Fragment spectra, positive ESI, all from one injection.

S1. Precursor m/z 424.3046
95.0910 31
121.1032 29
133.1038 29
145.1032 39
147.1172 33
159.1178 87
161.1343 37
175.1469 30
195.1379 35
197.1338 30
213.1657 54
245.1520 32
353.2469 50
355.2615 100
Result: Ion formula probably C24H42NO5+. Eluted at 316 s.

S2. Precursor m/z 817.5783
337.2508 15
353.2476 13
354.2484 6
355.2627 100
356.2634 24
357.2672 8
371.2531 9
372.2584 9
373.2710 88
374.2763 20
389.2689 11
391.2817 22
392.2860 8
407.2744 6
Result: Ion formula C48H81O10+; adduct and structure open. Eluted at 318 s.

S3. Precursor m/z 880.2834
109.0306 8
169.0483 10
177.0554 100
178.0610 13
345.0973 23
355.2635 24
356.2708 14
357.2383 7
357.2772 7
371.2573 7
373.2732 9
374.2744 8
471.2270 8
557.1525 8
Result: Ion formula probably C40H50NO21+. A better scan would help confirm this. Eluted at 319 s.
Chance of each structure for C40H46O21 [M+NH4]+: COc1cc(C=CC(=O)OCC2OC(COC(C)=O)(OC3OC(COC(C)=O)C(OC(C)=O)C(O)C3OC(C)=O)C(OC(=O)C=Cc3ccc(O)c(OC)c3)C2O)ccc1O 6%; COc1cc(C=CC(=O)OCC2OC(COC(C)=O)(OC3OC(COC(C)=O)C(OC(C)=O)C(OC(C)=O)C3O)C(OC(=O)C=Cc3ccc(O)c(OC)c3)C2O)ccc1O 3%; COc1cc(C=CC(=O)OCC2OC(COC(C)=O)(OC3OC(COC(C)=O)C(O)C(OC(C)=O)C3OC(C)=O)C(OC(=O)C=Cc3ccc(O)c(OC)c3)C2O)ccc1O 3%; not listed 88%
Annotated peaks: 373.2732 = C24H37O3+; 371.2573 = C24H35O3+; 357.2772 = C24H37O2+; 356.2708 = C24H36O2+•; 355.2635 = C24H35O2+; 345.0973 = C18H17O7+; 177.0554 = C10H9O3+

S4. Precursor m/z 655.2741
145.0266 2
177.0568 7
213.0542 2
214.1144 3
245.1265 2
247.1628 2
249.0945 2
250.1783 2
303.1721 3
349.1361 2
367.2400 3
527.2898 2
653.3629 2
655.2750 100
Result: Ion formula probably C36H39N4O8+. A better scan would help confirm this. Eluted at 321 s.
Annotated peaks: 655.2750 = precursor; 527.2898 = C33H39N2O4+; 303.1721 = C17H23N2O3+; 213.0542 = C13H9O3+; 177.0568 = C13H7N+•

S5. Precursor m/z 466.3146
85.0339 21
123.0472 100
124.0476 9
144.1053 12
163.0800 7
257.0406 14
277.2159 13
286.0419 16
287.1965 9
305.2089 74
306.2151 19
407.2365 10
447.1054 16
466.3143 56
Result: Ion formula probably C26H44NO6+. Some main peaks are unassigned, so the spectrum may be mixed. Eluted at 321 s.

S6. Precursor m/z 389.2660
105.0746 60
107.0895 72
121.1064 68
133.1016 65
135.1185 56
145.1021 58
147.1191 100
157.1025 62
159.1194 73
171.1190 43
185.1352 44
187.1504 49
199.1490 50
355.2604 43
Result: Ion formula C24H37O4+; adduct and structure open. A better scan would help confirm this. Some main peaks are unassigned, so the spectrum may be mixed. Eluted at 323 s.

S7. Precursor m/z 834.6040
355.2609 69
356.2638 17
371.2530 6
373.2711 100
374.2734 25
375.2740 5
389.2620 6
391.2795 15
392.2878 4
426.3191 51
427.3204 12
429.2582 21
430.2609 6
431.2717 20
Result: Ion formula C48H84NO10+; adduct and structure open. Eluted at 323 s.

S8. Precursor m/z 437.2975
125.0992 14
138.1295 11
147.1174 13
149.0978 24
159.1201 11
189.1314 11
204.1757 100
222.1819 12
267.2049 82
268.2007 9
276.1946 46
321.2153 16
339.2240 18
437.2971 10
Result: Ion formula probably C24H41N2O5+. A better scan would help confirm this. Eluted at 326 s.

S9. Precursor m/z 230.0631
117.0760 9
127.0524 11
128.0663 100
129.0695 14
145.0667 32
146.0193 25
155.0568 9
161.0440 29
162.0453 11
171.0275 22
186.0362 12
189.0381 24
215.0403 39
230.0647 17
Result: Ion formula C13H12NOS+; adduct and structure open. Eluted at 327 s.

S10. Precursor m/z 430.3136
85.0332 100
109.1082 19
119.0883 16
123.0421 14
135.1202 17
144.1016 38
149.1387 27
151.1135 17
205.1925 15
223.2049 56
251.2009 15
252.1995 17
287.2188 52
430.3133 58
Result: Ion formula probably C23H44NO6+. Some main peaks are unassigned, so the spectrum may be mixed. Eluted at 330 s.

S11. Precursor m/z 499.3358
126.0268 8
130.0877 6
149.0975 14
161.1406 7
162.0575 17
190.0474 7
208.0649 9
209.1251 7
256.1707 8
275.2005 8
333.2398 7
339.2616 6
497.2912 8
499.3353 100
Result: Low-mass fragments fit 161.1406 C6H17N4O+, 149.0975 C10H13O+, 130.0877 C6H12NO2+. Eluted at 331 s.

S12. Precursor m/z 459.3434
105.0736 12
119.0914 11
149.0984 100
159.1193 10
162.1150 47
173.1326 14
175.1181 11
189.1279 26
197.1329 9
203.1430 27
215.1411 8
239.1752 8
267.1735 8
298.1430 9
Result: Low-mass fragments fit 173.1326 C13H17+. Eluted at 332 s.

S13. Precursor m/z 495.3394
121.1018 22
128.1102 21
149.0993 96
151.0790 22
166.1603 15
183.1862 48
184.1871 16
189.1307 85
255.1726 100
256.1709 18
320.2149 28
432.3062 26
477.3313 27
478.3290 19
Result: Ion formula probably C27H47N2O6+. A better scan would help confirm this. Eluted at 332 s.

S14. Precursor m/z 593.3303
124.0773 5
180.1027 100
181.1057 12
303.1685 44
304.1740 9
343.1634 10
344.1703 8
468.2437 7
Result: [M+H]+ of C33H44N4O6; best candidate, uncertain: Urobilinogen, CCC1=C(C)C(Cc2[nH]c(Cc3[nH]c(CC4NC(=O)C(C)=C4CC)c(C)c3CCC(=O)O)c(CCC(=O)O)c2C)NC1=O. Class: Tetrapyrroles and derivatives. Eluted at 334 s.
Chance of each structure for C33H44N4O6 [M+H]+: Urobilinogen, CCC1=C(C)C(Cc2[nH]c(Cc3[nH]c(CC4NC(=O)C(C)=C4CC)c(C)c3CCC(=O)O)c(CCC(=O)O)c2C)NC1=O 65%; CCC1=C(C)C(Cc2[nH]c(Cc3[nH]c(CC4NC(=O)C(CC)=C4C)c(C)c3CCC(=O)O)c(CCC(=O)O)c2C)NC1=O 6%; not listed 29%
Annotated peaks: 180.1027 = C10H14NO2+

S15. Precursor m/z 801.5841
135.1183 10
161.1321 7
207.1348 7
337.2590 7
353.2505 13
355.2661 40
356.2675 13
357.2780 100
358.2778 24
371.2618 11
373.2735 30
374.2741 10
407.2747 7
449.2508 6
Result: Ion formula probably C48H81O9+. Class: Steroids and steroid derivatives. Eluted at 335 s.
Chance of each structure for C48H80O9 [M+H]+: CC(CCC(=O)O)C1CCC(C)C2C(O)CC3CC(OC(=O)CCC(C)C4CCC5C6C(O)CC7CC(O)CCC7(C)C6CC(O)C45C)CCC3(C)C2CC(O)C1 18%; not listed 82%
Annotated peaks: 449.2508 = C25H37O7+; 407.2747 = C31H35+; 373.2735 = C24H37O3+; 357.2780 = C24H37O2+; 355.2661 = C24H35O2+; 353.2505 = C24H33O2+; 337.2590 = C17H37O6+; 161.1321 = C12H17+; 135.1183 = C10H15+

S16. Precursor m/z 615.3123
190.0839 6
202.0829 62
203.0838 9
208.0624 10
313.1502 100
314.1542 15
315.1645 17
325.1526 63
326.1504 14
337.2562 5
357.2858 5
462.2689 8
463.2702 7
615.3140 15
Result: [M+Na]+ of C33H44N4O6; best candidate, uncertain: Urobilinogen, CCC1=C(C)C(Cc2[nH]c(Cc3[nH]c(CC4NC(=O)C(C)=C4CC)c(C)c3CCC(=O)O)c(CCC(=O)O)c2C)NC1=O. Class: Tetrapyrroles and derivatives. Eluted at 336 s.
Chance of each structure for C33H44N4O6 [M+Na]+: Urobilinogen, CCC1=C(C)C(Cc2[nH]c(Cc3[nH]c(CC4NC(=O)C(C)=C4CC)c(C)c3CCC(=O)O)c(CCC(=O)O)c2C)NC1=O 53%; CCC1=C(C)C(Cc2[nH]c(Cc3[nH]c(CC4NC(=O)C(CC)=C4C)c(C)c3CCC(=O)O)c(CCC(=O)O)c2C)NC1=O 16%; not listed 31%
Annotated peaks: 615.3140 = precursor; 337.2562 = C16H34N4NaO2+

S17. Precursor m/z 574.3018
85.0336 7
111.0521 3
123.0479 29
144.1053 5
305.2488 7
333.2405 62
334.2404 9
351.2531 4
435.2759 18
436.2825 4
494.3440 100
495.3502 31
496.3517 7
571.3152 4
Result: Formula candidates: C28H50NO7P2+ 0.09. Eluted at 339 s.

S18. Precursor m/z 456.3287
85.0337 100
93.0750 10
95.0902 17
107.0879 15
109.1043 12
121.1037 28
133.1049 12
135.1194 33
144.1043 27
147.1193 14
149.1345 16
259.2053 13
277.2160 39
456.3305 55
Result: Ion formula probably C25H46NO6+. A better scan would help confirm this. Some main peaks are unassigned, so the spectrum may be mixed. Eluted at 345 s.

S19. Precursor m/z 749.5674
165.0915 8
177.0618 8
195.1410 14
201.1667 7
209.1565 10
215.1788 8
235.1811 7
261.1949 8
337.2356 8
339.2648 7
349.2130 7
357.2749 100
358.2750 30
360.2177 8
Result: Ion formula probably C48H77O6+. A better scan would help confirm this. Some main peaks are unassigned, so the spectrum may be mixed. Eluted at 347 s.

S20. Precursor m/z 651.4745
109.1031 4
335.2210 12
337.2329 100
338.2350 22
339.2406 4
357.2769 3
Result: Ion formula probably C36H68NaO8+. This ion alone may not settle the call. Eluted at 348 s.
Annotated peaks: 337.2329 = C18H34NaO4+

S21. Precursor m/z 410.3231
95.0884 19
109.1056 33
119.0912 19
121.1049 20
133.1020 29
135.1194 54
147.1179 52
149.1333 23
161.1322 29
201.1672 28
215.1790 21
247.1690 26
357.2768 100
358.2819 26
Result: Ion formula C24H44NO4+; adduct and structure open. Some main peaks are unassigned, so the spectrum may be mixed. Eluted at 349 s.

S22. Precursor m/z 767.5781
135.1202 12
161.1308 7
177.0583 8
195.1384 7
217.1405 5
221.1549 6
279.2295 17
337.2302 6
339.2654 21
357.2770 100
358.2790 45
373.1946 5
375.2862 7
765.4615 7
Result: C48H79O7+; most likely C48H78O7 as [M+H]+. No structure assigned. Class: Steroids and steroid derivatives. Eluted at 350 s.
Annotated peaks: 373.1946 = C29H25+; 357.2770 = C24H37O2+; 221.1549 = C14H21O2+; 195.1384 = C12H19O2+

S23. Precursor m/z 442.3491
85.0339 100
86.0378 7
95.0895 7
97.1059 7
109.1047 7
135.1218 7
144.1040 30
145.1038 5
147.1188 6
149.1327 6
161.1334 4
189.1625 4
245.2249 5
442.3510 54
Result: Ion formula probably C25H48NO5+. Some main peaks are unassigned, so the spectrum may be mixed. Eluted at 351 s.

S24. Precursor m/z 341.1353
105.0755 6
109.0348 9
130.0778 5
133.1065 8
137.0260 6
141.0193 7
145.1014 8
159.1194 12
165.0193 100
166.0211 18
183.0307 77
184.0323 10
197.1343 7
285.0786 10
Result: Ion formula C20H21O5+; adduct and structure open. A better scan would help confirm this. Eluted at 351 s.

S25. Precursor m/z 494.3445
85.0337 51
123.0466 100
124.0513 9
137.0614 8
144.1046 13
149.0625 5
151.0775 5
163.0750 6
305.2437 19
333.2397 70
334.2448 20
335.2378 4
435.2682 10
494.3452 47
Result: Ion formula probably C28H48NO6+. A better scan would help confirm this. Some main peaks are unassigned, so the spectrum may be mixed. Eluted at 352 s.

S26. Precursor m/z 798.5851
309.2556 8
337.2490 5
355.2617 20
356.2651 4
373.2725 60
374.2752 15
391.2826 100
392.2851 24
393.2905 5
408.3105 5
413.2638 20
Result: Likely 12-Ketolithocholic acid, CC(CCC(=O)O)C1CCC2C3CCC4CC(O)CCC4(C)C3CC(=O)C12C or a close isomer (C24H38O4, [2M+NH4]+). Class: Steroids and steroid derivatives. This ion alone may not settle the call. Eluted at 353 s.
Annotated peaks: 408.3105 = C24H42NO4+; 391.2826 = C24H39O4+; 373.2725 = C24H37O3+; 355.2617 = C24H35O2+

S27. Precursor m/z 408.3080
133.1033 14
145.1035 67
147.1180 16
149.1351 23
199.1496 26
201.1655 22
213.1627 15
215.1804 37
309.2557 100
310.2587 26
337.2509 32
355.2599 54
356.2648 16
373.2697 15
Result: Ion formula C24H42NO4+; adduct and structure open. A better scan would help confirm this. Eluted at 353 s.

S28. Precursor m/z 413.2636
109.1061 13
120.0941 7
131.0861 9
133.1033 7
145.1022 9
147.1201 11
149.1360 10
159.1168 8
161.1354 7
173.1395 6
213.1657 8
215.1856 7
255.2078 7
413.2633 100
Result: C24H38NaO4+; most likely C24H38O4 as [M+Na]+. No structure assigned. Eluted at 353 s.

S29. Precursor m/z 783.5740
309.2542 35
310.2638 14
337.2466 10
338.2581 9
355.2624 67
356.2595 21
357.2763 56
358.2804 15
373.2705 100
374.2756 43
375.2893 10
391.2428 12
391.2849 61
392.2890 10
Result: Ion formula probably C48H79O8+. This spectrum alone may not be enough to confirm it. Eluted at 354 s.

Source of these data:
Organism: Mus musculus
Instrument: maXis 4G
Preparation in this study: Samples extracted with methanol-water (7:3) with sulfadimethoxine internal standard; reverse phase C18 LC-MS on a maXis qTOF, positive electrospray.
Treatment: taurocholic acid gavage
Extract: methanol-water (7:3)
Material: feces
Dataset: Bile acids gavage experiment
Tags: bile acids, mice
Repository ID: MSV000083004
